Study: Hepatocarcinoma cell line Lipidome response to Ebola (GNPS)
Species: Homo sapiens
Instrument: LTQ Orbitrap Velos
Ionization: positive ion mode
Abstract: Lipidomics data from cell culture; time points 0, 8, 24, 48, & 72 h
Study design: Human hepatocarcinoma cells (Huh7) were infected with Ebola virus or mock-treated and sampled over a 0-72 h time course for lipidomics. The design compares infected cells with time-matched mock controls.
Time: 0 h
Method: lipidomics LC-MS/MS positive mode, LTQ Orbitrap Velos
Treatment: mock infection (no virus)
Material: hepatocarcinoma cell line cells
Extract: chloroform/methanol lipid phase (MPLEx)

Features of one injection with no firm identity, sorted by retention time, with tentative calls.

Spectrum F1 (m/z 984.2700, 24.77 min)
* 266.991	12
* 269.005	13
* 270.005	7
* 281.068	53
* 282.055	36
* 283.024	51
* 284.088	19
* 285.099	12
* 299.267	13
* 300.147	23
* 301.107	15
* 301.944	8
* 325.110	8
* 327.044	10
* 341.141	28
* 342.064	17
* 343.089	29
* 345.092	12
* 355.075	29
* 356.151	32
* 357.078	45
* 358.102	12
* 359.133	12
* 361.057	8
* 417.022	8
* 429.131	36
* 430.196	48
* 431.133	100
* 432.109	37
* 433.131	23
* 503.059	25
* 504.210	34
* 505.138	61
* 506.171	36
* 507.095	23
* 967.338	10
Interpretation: Likely siloxane background ion. A better scan would help confirm this.

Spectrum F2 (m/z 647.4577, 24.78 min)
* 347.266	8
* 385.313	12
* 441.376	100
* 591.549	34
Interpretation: The ion is C42H64O3P+. A better scan would help confirm this.

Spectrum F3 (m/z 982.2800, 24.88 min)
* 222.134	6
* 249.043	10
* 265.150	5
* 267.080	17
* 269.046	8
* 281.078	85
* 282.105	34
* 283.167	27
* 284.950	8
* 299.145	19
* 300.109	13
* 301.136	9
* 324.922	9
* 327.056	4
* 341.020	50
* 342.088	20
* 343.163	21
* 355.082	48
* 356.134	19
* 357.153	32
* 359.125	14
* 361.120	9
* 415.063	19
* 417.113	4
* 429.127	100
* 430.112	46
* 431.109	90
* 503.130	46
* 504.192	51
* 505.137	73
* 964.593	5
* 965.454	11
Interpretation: Ion formula probably C43H52NO25+. A better scan would help confirm this.
Fragment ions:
- 222.134 = C9H20NO5+
- 267.080 = C20H11O+
- 300.109 = C13H18NO7+
- 327.056 = C10H15O12+
- 341.020 = C6H13O16+
- 342.088 = C22H14O4+•
- 343.163 = C16H25NO7+•
- 355.082 = C19H15O7+
- 356.134 = C16H22NO8+
- 357.153 = C17H25O8+
- 417.113 = C28H17O4+
- 429.127 = C33H17O+
- 430.112 = C21H20NO9+
- 504.192 = C18H34NO15+
- 505.137 = C27H23NO9+•
